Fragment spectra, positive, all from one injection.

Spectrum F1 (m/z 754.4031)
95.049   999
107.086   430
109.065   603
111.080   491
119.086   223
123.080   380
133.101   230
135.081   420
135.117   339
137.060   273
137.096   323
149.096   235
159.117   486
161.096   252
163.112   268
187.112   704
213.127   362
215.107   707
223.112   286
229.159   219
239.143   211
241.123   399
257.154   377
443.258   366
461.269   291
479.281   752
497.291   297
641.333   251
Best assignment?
Ion C38H60NO14+, likely [M+NH4]+ of C38H56O14; structure open. Likely class: Steroids and steroid derivatives. Eluted at 3.0 min.
Peak assignments: 95.049 = C6H7O+; 107.086 = C8H11+; 109.065 = C7H9O+; 111.080 = C7H11O+; 119.086 = C9H11+; 123.080 = C8H11O+; 133.101 = C10H13+; 135.081 = C9H11O+; 135.117 = C10H15+; 137.060 = C8H9O2+; 137.096 = C9H13O+; 149.096 = C10H13O+; 159.117 = C12H15+; 161.096 = C11H13O+; 163.112 = C11H15O+; 187.112 = C13H15O+; 213.127 = C15H17O+; 215.107 = C14H15O2+; 223.112 = C16H15O+; 229.159 = C16H21O+; 239.143 = C17H19O+; 241.123 = C16H17O2+; 257.154 = C17H21O2+; 497.291 = C30H41O6+; 641.333 = C36H49O10+

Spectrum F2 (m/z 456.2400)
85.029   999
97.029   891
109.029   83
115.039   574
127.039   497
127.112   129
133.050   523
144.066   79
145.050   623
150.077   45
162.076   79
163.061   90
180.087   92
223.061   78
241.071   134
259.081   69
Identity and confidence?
Low-mass fragments fit 162.076 C6H12NO4+, 145.050 C6H9O4+, 144.066 C6H10NO3+, 127.112 C8H15O+, 127.039 C6H7O3+, 115.039 C5H7O3+, 109.029 C6H5O2+, 97.029 C5H5O2+, 85.029 C4H5O2+. Tentative formulas, best first: C26H34NO6+ (score 0.22, explains 97%). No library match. Eluted at 3.0 min.

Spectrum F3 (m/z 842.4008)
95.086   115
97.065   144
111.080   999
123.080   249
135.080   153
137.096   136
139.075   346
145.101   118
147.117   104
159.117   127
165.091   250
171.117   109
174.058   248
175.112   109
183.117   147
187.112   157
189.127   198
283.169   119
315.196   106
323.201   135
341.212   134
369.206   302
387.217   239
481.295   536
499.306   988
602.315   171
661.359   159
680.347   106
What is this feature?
Ion formula probably C41H64NO15S+. Eluted at 3.0 min.
Peak assignments: 95.086 = C7H11+; 97.065 = C6H9O+; 111.080 = C7H11O+; 123.080 = C8H11O+; 135.080 = C9H11O+; 137.096 = C9H13O+; 139.075 = C8H11O2+; 145.101 = C11H13+; 147.117 = C11H15+; 159.117 = C12H15+; 165.091 = C10H13O2+; 171.117 = C13H15+; 174.058 = C7H12NO2S+; 175.112 = C12H15O+; 183.117 = C14H15+; 187.112 = C13H15O+; 189.127 = C13H17O+; 283.169 = C19H23O2+; 315.196 = C20H27O3+; 323.201 = C22H27O2+; 341.212 = C22H29O3+; 369.206 = C23H29O4+; 387.217 = C23H31O5+; 481.295 = C30H41O5+; 499.306 = C30H43O6+; 680.347 = C35H54NO10S+

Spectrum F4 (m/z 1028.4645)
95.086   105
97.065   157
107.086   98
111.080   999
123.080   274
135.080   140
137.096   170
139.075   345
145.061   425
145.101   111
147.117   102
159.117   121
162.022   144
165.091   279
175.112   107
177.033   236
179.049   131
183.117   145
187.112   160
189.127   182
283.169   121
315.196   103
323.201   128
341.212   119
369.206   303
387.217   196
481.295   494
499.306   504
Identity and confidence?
Ion C48H74N3O19S+, likely [M+H]+ of C48H73N3O19S; structure open. Likely class: Steroids and steroid derivatives. Eluted at 3.0 min.
Peak assignments: 95.086 = C7H11+; 97.065 = C6H9O+; 107.086 = C8H11+; 111.080 = C7H11O+; 123.080 = C8H11O+; 135.080 = C9H11O+; 137.096 = C9H13O+; 139.075 = C8H11O2+; 145.061 = C5H9N2O3+; 145.101 = C11H13+; 147.117 = C11H15+; 159.117 = C12H15+; 162.022 = C5H8NO3S+; 165.091 = C10H13O2+; 175.112 = C12H15O+; 183.117 = C14H15+; 187.112 = C13H15O+; 189.127 = C13H17O+; 315.196 = C20H27O3+

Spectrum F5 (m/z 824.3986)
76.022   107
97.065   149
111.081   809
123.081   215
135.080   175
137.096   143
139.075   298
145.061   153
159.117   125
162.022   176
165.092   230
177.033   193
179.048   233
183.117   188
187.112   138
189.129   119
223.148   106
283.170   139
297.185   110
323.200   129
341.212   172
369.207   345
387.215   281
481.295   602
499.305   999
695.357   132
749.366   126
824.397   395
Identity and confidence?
Ion formula probably C40H62N3O13S+. Eluted at 3.0 min.
Peak assignments: 76.022 = C2H6NS+; 97.065 = C6H9O+; 111.081 = C7H11O+; 123.081 = C8H11O+; 135.080 = C9H11O+; 137.096 = C9H13O+; 139.075 = C8H11O2+; 145.061 = C5H9N2O3+; 159.117 = C12H15+; 162.022 = C5H8NO3S+; 165.092 = C10H13O2+; 183.117 = C14H15+; 187.112 = C13H15O+; 283.170 = C19H23O2+; 695.357 = C35H55N2O10S+; 749.366 = C38H57N2O11S+; 824.397 = C40H62N3O13S+ (precursor)

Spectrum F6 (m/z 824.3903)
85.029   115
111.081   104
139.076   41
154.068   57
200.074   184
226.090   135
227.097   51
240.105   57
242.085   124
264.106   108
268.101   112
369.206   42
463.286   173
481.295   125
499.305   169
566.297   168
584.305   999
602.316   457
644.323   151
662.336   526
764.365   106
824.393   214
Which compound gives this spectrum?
Ion formula probably C41H62NO14S+. Eluted at 3.1 min.
Peak assignments: 85.029 = C4H5O2+; 111.081 = C7H11O+; 139.076 = C8H11O2+; 154.068 = C8H12NS+; 200.074 = C9H14NO2S+; 226.090 = C11H16NO2S+; 240.105 = C12H18NO2S+; 242.085 = C11H16NO3S+; 264.106 = C14H18NO2S+; 268.101 = C13H18NO3S+; 369.206 = C23H29O4+; 481.295 = C30H41O5+; 499.305 = C30H43O6+; 662.336 = C35H52NO9S+; 764.365 = C39H58NO12S+; 824.393 = C41H62NO14S+ (precursor)

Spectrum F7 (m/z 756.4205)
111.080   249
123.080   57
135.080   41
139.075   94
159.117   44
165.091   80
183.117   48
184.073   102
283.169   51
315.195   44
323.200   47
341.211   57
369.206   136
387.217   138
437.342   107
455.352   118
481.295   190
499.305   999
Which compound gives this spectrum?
Ion C38H62NO14+, likely [M+NH4]+ of C38H58O14; structure open. Eluted at 3.2 min.
Peak assignments: 111.080 = C7H11O+; 123.080 = C8H11O+; 135.080 = C9H11O+; 139.075 = C8H11O2+; 159.117 = C12H15+; 165.091 = C10H13O2+; 183.117 = C14H15+; 184.073 = C9H12O4+•; 283.169 = C19H23O2+; 315.195 = C20H27O3+; 323.200 = C22H27O2+; 341.211 = C22H29O3+; 369.206 = C23H29O4+; 387.217 = C23H31O5+; 437.342 = C30H45O2+; 455.352 = C30H47O3+; 499.305 = C30H43O6+
Possible structures for C38H58O14 [M+NH4]+ (probability): CC(=O)OC(C)(C)C=CC(=O)C(C)(O)C1C(O)CC2(C)C3C(O)C=C4C(CC(OC5OC(CO)C(O)C(O)C5O)C(O)C4(C)C)C3(C)C(=O)CC12C (in silico): 10%; something else: 90%

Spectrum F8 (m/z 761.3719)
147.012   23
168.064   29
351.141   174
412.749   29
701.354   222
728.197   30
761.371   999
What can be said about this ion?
Ion formula probably C38H58NaO14+. Eluted at 3.2 min.
Peak assignments: 351.141 = C16H24NaO7+; 761.371 = C38H58NaO14+ (precursor)

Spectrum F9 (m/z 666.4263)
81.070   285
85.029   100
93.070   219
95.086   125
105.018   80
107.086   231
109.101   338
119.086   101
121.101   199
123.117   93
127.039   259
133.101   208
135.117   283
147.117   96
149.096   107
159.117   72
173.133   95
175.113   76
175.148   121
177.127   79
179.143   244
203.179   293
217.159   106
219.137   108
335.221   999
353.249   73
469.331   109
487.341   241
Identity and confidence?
Low-mass fragments fit 173.133 C13H17+, 159.117 C12H15+, 149.096 C10H13O+, 147.117 C11H15+, 135.117 C10H15+, 133.101 C10H13+, 127.039 C6H7O3+, 123.117 C9H15+, 121.101 C9H13+, 119.086 C9H11+, 109.101 C8H13+, 107.086 C8H11+, 105.018 C3H5O4+, 95.086 C7H11+, 93.070 C7H9+, 85.029 C4H5O2+, 81.070 C6H9+. No confident formula. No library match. Eluted at 3.3 min.

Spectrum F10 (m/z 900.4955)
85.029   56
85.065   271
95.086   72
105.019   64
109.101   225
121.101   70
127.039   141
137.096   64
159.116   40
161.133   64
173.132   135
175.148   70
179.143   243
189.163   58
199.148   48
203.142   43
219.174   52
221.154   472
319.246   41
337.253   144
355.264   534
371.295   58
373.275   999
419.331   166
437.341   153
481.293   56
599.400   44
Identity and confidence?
Ion C45H74NO17+, likely [M+NH4]+ of C45H70O17; structure open. Eluted at 3.3 min.
Peak assignments: 85.029 = C4H5O2+; 85.065 = C5H9O+; 95.086 = C7H11+; 105.019 = C3H5O4+; 109.101 = C8H13+; 121.101 = C9H13+; 127.039 = C6H7O3+; 137.096 = C9H13O+; 159.116 = C12H15+; 161.133 = C12H17+; 173.132 = C13H17+; 175.148 = C13H19+; 179.143 = C12H19O+; 189.163 = C14H21+; 199.148 = C15H19+; 203.142 = C14H19O+; 219.174 = C15H23O+; 221.154 = C14H21O2+; 337.253 = C24H33O+; 355.264 = C24H35O2+; 371.295 = C25H39O2+; 373.275 = C24H37O3+; 419.331 = C30H43O+; 437.341 = C30H45O2+; 599.400 = C29H59O12+

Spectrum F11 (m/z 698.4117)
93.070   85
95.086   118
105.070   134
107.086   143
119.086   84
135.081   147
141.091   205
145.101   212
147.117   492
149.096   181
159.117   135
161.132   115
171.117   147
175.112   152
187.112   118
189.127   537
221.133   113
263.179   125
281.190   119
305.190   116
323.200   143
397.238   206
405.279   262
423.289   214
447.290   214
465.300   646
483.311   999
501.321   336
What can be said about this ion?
Ion formula C36H60NO12+; adduct and structure open. Eluted at 3.3 min.
Peak assignments: 93.070 = C7H9+; 95.086 = C7H11+; 105.070 = C8H9+; 107.086 = C8H11+; 119.086 = C9H11+; 135.081 = C9H11O+; 141.091 = C8H13O2+; 145.101 = C11H13+; 147.117 = C11H15+; 149.096 = C10H13O+; 159.117 = C12H15+; 161.132 = C12H17+; 171.117 = C13H15+; 175.112 = C12H15O+; 187.112 = C13H15O+; 189.127 = C13H17O+; 221.133 = C17H17+; 263.179 = C20H23+; 281.190 = C20H25O+; 305.190 = C22H25O+; 323.200 = C22H27O2+; 501.321 = C30H45O6+

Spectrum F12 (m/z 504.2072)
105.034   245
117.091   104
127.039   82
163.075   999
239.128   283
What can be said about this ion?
Tentative formulas, best first: C22H34NO12+ (score 0.88, explains 93%). Top candidate: [M+NH4]+ of C22H30O12. Assuming C22H34NO12+: fragment formulas: 239.128 C13H19O4+, 163.075 C10H11O2+, 127.039 C6H7O3+, 117.091 C6H13O2+, 105.034 C7H5O+. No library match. Eluted at 3.3 min.

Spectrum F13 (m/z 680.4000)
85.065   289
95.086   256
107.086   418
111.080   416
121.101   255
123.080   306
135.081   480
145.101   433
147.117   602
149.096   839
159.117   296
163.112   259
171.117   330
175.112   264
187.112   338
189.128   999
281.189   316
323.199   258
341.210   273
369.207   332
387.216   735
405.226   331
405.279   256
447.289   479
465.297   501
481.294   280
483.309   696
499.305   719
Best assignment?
Ion C36H58NO11+, likely [M+NH4]+ of C36H54O11; structure open. A better scan would help confirm this. Eluted at 3.3 min.
Peak assignments: 85.065 = C5H9O+; 95.086 = C7H11+; 107.086 = C8H11+; 111.080 = C7H11O+; 121.101 = C9H13+; 123.080 = C8H11O+; 135.081 = C9H11O+; 145.101 = C11H13+; 147.117 = C11H15+; 149.096 = C10H13O+; 159.117 = C12H15+; 163.112 = C11H15O+; 171.117 = C13H15+; 175.112 = C12H15O+; 187.112 = C13H15O+; 189.128 = C13H17O+; 281.189 = C20H25O+; 323.199 = C22H27O2+; 341.210 = C22H29O3+; 369.207 = C23H29O4+; 387.216 = C23H31O5+; 405.226 = C23H33O6+; 483.309 = C30H43O5+; 499.305 = C30H43O6+

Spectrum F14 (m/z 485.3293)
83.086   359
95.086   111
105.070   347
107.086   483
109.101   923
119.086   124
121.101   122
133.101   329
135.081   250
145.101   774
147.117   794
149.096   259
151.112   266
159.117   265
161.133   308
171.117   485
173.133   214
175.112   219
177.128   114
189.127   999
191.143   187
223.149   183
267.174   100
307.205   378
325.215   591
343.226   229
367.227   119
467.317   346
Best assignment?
Ion C30H45O5+, likely [M+H]+ of C30H44O5; structure open. Likely class: Steroids and steroid derivatives. Eluted at 3.4 min.
Peak assignments: 83.086 = C6H11+; 95.086 = C7H11+; 105.070 = C8H9+; 107.086 = C8H11+; 109.101 = C8H13+; 119.086 = C9H11+; 121.101 = C9H13+; 133.101 = C10H13+; 135.081 = C9H11O+; 145.101 = C11H13+; 147.117 = C11H15+; 149.096 = C10H13O+; 151.112 = C10H15O+; 159.117 = C12H15+; 161.133 = C12H17+; 171.117 = C13H15+; 173.133 = C13H17+; 175.112 = C12H15O+; 177.128 = C12H17O+; 189.127 = C13H17O+; 191.143 = C13H19O+; 223.149 = C17H19+; 267.174 = C19H23O+; 307.205 = C22H27O+; 325.215 = C22H29O2+; 343.226 = C22H31O3+; 367.227 = C24H31O3+; 467.317 = C30H43O4+
Possible structures for C30H44O5 [M+H]+ (probability): CC(C)=CC1CC(C)(O)C2C(CC3(C)C4CC=C5C(CC(O)C(=O)C5(C)C)C4(C)C(=O)CC23C)O1: 16%; CC1C(=O)CC(C(C)(C)O)OC2CC3(C)C4CC=C5C(CC(=O)CC5(C)C)C4(C)C(=O)CC3(C)C21: 10%; CC(C)=CC1COC2CC3(C)C4CC=C5C(CC(=O)C(O)C5(C)C)C4(C)C(=O)CC3(C)C2C1(C)O: 7%; something else: 67%

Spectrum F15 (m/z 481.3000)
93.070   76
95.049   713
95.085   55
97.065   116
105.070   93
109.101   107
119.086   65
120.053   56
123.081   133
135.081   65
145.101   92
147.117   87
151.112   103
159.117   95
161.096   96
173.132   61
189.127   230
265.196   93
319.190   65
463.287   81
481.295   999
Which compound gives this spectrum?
Low-mass fragments fit 173.132 C13H17+, 159.117 C12H15+, 151.112 C10H15O+, 147.117 C11H15+, 145.101 C11H13+, 135.081 C9H11O+, 123.081 C8H11O+, 119.086 C9H11+, 109.101 C8H13+, 105.070 C8H9+, 97.065 C6H9O+, 95.085 C7H11+, 95.049 C6H7O+, 93.070 C7H9+. Tentative formulas, best first: C28H41N4OS+ (score 0.15, explains 92%); C27H45O5S+ (score 0.12, explains 92%). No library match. Eluted at 3.4 min.

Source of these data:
Organism or sample type: Cucumis melo
Acquired on: Q Exactive
This injection: time: 5 days; material: root, start section
Dataset: bacterized roots
